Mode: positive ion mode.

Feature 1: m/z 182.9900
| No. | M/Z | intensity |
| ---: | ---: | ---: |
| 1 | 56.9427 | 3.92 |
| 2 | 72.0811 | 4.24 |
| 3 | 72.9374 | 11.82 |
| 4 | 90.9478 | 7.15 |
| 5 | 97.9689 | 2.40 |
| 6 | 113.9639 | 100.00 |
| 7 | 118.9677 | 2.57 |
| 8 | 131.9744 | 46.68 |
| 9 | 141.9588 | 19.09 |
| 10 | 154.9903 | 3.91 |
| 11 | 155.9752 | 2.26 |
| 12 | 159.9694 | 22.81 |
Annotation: Likely inorganic or metal-containing ion. Estimated probability 0.80. RT 5.3 min.

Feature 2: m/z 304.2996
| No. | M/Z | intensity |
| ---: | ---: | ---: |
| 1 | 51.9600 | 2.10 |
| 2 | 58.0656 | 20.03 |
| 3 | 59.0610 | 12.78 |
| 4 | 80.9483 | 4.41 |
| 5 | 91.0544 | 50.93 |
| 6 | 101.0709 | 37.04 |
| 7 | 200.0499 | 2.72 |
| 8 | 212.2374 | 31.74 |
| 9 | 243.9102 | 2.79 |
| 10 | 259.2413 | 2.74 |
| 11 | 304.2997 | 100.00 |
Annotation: Likely Benzododecinium, CCCCCCCCCCCC[N+](C)(C)Cc1ccccc1 or a close isomer (C21H38N, [M]+). Likely class: Benzene and substituted derivatives. Estimated probability 0.71. RT 5.3 min.
Annotated peaks: 58.0656 = C3H8N+; 91.0544 = C7H7+; 212.2374 = C14H30N+ loss of C7H8; 259.2413 = C19H31+ loss of C2H7N; 304.2997 = C21H38N+ precursor
Candidates for C21H38N [M]+, with the chance of each: Benzododecinium, CCCCCCCCCCCC[N+](C)(C)Cc1ccccc1: 71%; something else: 29%

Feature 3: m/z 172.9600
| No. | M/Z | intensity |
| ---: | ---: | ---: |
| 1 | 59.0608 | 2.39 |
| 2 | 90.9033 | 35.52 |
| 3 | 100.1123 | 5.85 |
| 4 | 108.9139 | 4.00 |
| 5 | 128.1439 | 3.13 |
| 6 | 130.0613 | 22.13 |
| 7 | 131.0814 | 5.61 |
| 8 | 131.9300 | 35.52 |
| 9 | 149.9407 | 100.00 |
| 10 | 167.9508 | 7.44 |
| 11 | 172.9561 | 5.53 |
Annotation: Likely inorganic or metal-containing ion. Estimated probability 0.80. RT 5.2 min.

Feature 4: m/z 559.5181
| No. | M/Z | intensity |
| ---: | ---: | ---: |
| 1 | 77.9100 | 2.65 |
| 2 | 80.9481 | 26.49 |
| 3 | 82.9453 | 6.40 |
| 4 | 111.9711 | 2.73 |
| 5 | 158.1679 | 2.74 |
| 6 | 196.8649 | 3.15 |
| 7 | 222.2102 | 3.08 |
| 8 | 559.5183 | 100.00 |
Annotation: Composition C34H68N2NaO2+; not identified further. This ion alone may not settle the call. RT 5.2 min.

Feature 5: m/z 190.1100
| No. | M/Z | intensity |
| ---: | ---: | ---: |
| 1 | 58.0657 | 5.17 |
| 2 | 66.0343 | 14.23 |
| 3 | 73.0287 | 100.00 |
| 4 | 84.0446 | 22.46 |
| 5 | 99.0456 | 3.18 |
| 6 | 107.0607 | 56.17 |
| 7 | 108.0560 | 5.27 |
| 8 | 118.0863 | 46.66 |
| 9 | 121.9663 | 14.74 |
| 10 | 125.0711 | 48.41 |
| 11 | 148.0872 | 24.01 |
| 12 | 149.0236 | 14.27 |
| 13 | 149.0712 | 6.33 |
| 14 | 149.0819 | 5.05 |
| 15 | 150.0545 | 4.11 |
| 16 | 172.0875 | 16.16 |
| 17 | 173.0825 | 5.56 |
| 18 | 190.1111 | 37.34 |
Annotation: Ion formula probably C9H12N5+. This spectrum alone may not be enough to confirm it. RT 5.3 min.

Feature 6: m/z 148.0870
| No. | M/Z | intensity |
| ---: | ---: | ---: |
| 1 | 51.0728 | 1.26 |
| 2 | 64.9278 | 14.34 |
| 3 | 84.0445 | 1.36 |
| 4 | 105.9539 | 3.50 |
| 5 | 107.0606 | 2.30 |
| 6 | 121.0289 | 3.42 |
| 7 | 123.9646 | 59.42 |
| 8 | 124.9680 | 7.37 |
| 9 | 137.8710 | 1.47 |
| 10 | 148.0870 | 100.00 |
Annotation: Ion formula probably C8H10N3+. This scan alone may not settle the call. RT 5.2 min.

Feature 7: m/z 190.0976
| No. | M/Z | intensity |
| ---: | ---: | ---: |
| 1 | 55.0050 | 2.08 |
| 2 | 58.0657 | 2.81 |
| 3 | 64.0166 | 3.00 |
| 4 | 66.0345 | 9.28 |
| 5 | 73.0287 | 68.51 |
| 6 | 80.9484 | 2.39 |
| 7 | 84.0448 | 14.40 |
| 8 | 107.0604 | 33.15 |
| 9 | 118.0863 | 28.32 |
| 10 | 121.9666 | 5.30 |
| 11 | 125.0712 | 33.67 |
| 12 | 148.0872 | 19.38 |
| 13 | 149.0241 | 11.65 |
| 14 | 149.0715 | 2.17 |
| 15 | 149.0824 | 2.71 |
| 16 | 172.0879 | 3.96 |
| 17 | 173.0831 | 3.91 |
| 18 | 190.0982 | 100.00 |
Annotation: Composition C10H12N3O+; not identified further. This scan alone may not settle the call. Estimated probability 0.97. RT 5.3 min.
Annotated peaks: 58.0657 = C3H8N+; 66.0345 = C4H4N+; 84.0448 = C4H6NO+; 107.0604 = C6H7N2+ loss of C4H5NO; 125.0712 = C6H9N2O+ loss of C4H3N; 148.0872 = C8H10N3+ loss of C2H2O; 172.0879 = C10H10N3+ loss of H2O; 190.0982 = C10H12N3O+ precursor
Candidates for C10H11N3O [M+H]+, with the chance of each: Cc1cc(C)n2c(=O)cc(C)nc2n1 (in silico): 10%; something else: 90%

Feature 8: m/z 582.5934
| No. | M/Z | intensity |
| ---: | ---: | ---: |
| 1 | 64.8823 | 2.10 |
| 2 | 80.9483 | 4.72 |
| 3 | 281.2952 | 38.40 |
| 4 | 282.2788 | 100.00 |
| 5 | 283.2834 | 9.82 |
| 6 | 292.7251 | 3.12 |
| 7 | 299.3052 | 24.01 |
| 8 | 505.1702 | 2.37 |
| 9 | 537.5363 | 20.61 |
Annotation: C36H76N3O2+; most likely C36H72N2O2 as [M+NH4]+. No structure assigned. Estimated probability 0.76. RT 5.3 min.
Annotated peaks: 281.2952 = C18H37N2+; 282.2788 = C18H36NO+; 299.3052 = C18H39N2O+; 537.5363 = C34H69N2O2+ loss of C2H7N
Candidates for C36H72N2O2 [M+NH4]+, with the chance of each: N-[2-(hexadecanoylamino)ethyl]octadecanamide, CCCCCCCCCCCCCCCCCC(=O)NCCNC(=O)CCCCCCCCCCCCCCC: 58%; something else: 42%

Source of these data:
Source given for the study: environmental samples
MS platform: Q Exactive
Preparation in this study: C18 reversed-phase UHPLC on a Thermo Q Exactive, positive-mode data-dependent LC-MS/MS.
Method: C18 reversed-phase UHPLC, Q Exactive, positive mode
Project: EMP 500 Metabolomics
